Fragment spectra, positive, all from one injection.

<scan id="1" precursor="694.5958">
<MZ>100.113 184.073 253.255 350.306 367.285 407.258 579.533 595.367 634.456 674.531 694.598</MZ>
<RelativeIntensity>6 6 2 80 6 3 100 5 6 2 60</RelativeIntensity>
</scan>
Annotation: Low-mass fragments fit 100.113 C6H14N+. Candidate ion formulas, none certain: C42H80NO6+, score 0.38. It comes off at 3.1 min.

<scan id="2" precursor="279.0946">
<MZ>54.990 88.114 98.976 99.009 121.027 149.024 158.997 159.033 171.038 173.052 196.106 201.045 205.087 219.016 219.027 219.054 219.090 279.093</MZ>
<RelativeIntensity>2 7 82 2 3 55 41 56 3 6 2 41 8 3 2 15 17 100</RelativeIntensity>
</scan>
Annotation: Composition C18H16OP+; not identified further. Much of the strong signal is not assigned to this ion. It comes off at 3.8 min.

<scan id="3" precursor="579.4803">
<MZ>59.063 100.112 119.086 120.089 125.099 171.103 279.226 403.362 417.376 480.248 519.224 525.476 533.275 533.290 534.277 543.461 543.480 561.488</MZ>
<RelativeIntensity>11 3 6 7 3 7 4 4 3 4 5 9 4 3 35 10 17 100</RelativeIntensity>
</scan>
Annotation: Mass differences fit 2 H2O to 543.461. Low-mass fragments fit 119.086 C9H11+. It comes off at 3.0 min.

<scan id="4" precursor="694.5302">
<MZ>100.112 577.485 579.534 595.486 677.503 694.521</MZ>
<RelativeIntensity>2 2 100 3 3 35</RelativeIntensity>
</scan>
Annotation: Tentative composition C37H77NO8P+. It comes off at 3.8 min.

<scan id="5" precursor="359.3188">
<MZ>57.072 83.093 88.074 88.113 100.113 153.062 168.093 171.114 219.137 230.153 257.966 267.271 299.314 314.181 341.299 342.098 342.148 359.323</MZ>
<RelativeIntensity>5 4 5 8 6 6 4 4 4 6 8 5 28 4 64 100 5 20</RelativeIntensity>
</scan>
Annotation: Composition C21H43O4+; not identified further. This scan alone may not settle the call. It comes off at 3.7 min.

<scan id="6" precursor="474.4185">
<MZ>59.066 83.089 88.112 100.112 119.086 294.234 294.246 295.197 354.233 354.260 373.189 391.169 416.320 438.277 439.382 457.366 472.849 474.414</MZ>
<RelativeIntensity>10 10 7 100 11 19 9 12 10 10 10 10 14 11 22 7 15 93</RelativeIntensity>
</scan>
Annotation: Mass differences fit H2O + NH3 to 439.382. Low-mass fragments fit 119.086 C9H11+, 100.112 C6H14N+, 88.112 C5H14N+. It comes off at 2.5 min.

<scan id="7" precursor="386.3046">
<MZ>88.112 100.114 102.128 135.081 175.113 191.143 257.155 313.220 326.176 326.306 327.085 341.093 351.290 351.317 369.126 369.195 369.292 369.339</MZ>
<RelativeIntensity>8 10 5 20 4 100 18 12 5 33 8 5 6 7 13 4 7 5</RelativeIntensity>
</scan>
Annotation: Tentative composition C25H40NO2+. (p = 0.84). It comes off at 3.4 min.
Possible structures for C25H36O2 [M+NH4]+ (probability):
- 0.28 2,2'-Methylenebis(6-tert-butyl-4-ethylphenol), CCc1cc(Cc2cc(CC)cc(C(C)(C)C)c2O)c(O)c(C(C)(C)C)c1
- 0.72 other
Peak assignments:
- 257.155 C17H21O2+
- 191.143 C13H19O+
- 175.113 C12H15O+
- 135.081 C9H11O+
- 102.128 C6H16N+
- 100.114 C6H14N+
- 88.112 C5H14N+

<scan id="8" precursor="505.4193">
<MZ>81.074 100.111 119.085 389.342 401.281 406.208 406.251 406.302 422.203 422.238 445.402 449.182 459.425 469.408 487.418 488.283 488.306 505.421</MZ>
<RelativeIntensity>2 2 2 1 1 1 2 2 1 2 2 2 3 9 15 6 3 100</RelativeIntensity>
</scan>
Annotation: Mass differences fit C2H4O2 to 445.402. Low-mass fragments fit 100.111 C6H14N+. It comes off at 2.9 min.

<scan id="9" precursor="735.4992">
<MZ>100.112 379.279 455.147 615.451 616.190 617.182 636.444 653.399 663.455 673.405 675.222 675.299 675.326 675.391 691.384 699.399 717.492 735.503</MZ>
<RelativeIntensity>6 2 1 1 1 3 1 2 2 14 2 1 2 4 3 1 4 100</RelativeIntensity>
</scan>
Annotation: Mass differences fit H2O to 717.492. Low-mass fragments fit 100.112 C6H14N+. Candidate ion formulas, none certain: C37H71N2O12+, score 0.22. It comes off at 2.9 min.

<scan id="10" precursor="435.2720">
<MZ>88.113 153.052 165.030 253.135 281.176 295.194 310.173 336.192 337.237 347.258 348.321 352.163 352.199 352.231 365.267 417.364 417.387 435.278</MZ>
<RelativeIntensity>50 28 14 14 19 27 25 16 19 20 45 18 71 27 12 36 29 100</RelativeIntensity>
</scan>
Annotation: Low-mass fragments fit 88.113 C5H14N+. It comes off at 4.4 min.

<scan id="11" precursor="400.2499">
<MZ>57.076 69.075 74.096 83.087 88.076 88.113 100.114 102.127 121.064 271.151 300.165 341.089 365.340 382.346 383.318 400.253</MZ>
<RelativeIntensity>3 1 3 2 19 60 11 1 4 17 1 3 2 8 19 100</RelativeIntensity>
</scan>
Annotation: Low-mass fragments fit 88.113 C5H14N+, 88.076 C4H10NO+. It comes off at 3.3 min.

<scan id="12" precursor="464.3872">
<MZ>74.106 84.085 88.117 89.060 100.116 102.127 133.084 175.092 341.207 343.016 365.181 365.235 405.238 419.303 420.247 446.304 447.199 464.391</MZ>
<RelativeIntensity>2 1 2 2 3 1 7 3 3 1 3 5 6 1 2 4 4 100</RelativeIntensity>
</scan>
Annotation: Low-mass fragments fit 102.127 C6H16N+, 89.060 C4H9O2+. It comes off at 3.1 min.

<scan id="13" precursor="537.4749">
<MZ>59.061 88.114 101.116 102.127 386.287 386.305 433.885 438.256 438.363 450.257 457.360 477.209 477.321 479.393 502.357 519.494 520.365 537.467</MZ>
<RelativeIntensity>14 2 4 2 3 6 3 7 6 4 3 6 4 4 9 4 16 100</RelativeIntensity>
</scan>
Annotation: Low-mass fragments fit 102.127 C6H16N+, 59.061 C2H7N2+. It comes off at 4.4 min.

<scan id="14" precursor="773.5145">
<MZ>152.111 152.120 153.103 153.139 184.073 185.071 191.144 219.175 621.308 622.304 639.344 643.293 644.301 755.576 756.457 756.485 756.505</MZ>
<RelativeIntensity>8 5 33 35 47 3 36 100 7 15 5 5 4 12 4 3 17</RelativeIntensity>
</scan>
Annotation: Low-mass fragments fit 153.139 C9H17N2+, 153.103 C8H13N2O+. It comes off at 4.7 min.

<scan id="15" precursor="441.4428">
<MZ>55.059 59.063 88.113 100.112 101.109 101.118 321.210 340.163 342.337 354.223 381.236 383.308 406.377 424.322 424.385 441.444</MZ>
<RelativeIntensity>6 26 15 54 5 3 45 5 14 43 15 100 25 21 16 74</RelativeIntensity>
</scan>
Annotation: Low-mass fragments fit 100.112 C6H14N+, 88.113 C5H14N+. It comes off at 3.8 min.

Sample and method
Organism: Homo sapiens
Study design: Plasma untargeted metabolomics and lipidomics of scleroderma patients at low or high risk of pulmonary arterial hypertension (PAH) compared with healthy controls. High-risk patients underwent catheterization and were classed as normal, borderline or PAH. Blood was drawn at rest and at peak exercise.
Sample metadata: clinical group: scleroderma with PAH; method: reversed-phase LC-MS, positive mode, QTOF; material: plasma; treatment: rest
Study: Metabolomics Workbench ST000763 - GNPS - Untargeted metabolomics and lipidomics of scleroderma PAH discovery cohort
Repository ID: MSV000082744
